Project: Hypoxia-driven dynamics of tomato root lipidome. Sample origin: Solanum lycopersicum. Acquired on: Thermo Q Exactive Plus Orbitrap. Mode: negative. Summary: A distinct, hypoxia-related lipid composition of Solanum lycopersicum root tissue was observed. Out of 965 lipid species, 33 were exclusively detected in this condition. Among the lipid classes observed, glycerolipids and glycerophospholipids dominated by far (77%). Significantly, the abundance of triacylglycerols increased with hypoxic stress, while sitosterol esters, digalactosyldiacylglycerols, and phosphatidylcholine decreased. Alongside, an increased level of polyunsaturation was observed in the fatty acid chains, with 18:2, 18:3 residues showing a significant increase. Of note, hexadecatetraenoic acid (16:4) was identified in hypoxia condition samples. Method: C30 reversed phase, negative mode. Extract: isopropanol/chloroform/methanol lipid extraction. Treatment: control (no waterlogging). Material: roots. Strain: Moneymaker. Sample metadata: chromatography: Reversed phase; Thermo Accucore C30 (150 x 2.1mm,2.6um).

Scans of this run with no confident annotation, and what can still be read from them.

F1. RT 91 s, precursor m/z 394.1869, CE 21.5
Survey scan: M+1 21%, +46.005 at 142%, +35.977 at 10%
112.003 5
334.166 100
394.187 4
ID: Ion formula probably C20H28NO7-.
Peak assignments: m/z 394.187 C20H28NO7- (precursor); m/z 334.166 C18H24NO5- (C2H4O2 lost)

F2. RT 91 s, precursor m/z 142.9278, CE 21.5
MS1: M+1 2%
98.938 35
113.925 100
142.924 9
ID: Likely inorganic or metal-containing ion.

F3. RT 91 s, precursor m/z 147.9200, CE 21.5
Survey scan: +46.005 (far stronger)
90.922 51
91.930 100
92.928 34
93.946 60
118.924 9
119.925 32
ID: Likely inorganic or metal-containing ion.

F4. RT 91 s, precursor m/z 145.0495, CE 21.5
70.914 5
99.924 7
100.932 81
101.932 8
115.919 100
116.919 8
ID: Likely inorganic or metal-containing ion. The spectrum may be mixed.

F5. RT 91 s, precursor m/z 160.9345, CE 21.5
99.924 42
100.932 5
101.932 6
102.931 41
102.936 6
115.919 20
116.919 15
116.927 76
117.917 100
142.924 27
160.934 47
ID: Likely inorganic or metal-containing ion. The spectrum may be mixed.

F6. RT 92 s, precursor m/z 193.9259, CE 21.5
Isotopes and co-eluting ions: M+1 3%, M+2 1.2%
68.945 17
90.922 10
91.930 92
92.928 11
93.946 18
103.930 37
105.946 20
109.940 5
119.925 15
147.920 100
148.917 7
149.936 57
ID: Likely inorganic or metal-containing ion.

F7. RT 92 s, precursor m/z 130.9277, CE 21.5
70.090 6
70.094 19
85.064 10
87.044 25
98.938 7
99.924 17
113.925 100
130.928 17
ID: Likely inorganic or metal-containing ion. The spectrum may be mixed.

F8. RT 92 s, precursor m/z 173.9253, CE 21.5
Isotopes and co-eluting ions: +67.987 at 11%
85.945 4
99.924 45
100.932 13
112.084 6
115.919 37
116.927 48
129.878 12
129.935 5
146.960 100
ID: Likely inorganic or metal-containing ion.

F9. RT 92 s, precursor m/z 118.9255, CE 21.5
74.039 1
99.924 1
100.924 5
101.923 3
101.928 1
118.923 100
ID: Likely inorganic or metal-containing ion. The spectrum may be mixed.

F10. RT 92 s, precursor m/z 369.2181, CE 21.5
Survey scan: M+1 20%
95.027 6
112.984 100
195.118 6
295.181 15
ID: Ion formula probably C22H29N2O3-. This scan alone may not settle the call. Some main peaks are unassigned, so the spectrum may be mixed.

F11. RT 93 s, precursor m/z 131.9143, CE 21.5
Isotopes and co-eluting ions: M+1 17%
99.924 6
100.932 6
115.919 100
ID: Likely inorganic or metal-containing ion. This scan alone may not settle the call.

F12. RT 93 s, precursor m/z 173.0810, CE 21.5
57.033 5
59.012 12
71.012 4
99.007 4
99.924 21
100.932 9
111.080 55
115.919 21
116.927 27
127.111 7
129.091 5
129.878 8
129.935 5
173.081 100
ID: Likely inorganic or metal-containing ion. This scan alone may not settle the call. The spectrum may be mixed.

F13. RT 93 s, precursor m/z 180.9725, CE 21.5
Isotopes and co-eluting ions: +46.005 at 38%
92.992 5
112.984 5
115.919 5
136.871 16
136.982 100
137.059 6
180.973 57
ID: Likely inorganic or metal-containing ion.

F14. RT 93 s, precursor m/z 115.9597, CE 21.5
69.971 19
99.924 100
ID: Likely inorganic or metal-containing ion. This scan alone may not settle the call. The spectrum may be mixed.

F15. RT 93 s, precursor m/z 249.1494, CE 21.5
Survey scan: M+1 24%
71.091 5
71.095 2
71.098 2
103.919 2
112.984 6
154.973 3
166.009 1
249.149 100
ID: Ion formula probably C15H21O3-. This scan alone may not settle the call.

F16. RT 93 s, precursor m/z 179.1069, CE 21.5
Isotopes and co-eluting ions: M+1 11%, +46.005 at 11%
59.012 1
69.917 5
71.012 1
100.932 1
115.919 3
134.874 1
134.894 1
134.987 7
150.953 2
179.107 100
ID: Likely inorganic or metal-containing ion.

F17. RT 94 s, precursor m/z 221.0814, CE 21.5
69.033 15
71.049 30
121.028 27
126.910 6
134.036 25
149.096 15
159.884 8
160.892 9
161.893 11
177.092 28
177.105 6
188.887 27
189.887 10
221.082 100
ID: [M-H]- of C12H14O4; best candidate, uncertain: Monobutyl phthalate, CCCCOC(=O)c1ccccc1C(=O)O.

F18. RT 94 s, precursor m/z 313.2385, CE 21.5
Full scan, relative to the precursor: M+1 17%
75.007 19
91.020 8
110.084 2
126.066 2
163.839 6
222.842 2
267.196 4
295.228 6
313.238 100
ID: Ion formula probably C18H33O4-.

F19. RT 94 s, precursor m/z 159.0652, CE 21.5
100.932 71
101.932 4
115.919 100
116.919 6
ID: Likely inorganic or metal-containing ion. The spectrum may be mixed.

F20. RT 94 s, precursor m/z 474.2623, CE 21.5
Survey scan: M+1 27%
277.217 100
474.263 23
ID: Probably LPE 18:3, C23H42NO7P, as [M-H]-.
Peak assignments: m/z 474.263 C23H41NO7P- (precursor); m/z 277.217 C18H29O2-

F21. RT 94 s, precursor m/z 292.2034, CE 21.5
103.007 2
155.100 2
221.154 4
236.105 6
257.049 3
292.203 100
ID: Ion formula probably C15H31O3S-. The selected precursor is its M+1 isotope peak.

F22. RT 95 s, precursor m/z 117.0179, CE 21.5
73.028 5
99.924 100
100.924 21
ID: Likely inorganic or metal-containing ion. The spectrum may be mixed.

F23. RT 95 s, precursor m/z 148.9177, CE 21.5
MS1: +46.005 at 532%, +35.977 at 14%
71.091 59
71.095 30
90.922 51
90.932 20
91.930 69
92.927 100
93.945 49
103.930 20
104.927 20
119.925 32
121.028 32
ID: Likely inorganic or metal-containing ion.

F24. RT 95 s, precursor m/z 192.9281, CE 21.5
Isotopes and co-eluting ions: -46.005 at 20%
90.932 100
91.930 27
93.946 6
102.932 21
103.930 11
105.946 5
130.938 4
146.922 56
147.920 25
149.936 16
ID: Likely inorganic or metal-containing ion.

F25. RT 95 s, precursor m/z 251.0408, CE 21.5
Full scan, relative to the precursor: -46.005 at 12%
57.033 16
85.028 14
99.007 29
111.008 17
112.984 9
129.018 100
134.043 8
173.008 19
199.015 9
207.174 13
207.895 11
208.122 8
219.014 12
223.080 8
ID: The ion is C8H11O9-.

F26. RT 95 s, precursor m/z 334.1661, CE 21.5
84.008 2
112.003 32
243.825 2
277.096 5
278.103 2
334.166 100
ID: Ion formula probably C18H24NO5-.

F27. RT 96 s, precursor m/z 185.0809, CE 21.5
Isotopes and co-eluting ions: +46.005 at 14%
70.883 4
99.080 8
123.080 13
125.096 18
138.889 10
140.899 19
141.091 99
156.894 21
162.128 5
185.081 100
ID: Mass differences fit CO2 to 141.091. No formula scored well. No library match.

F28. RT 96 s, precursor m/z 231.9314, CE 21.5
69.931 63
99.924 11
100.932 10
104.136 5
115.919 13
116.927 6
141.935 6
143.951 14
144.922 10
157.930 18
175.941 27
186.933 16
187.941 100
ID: Likely inorganic or metal-containing ion.

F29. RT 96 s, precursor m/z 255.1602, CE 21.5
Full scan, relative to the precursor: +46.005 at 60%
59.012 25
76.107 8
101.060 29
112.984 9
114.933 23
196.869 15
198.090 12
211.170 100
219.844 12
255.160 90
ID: Ion C14H23O4-, likely [M-H]- of C14H24O4; structure open.
Peak assignments: m/z 255.160 C14H23O4- (precursor); m/z 211.170 C13H23O2- (CO2 lost); m/z 198.090 C10H14O4-•
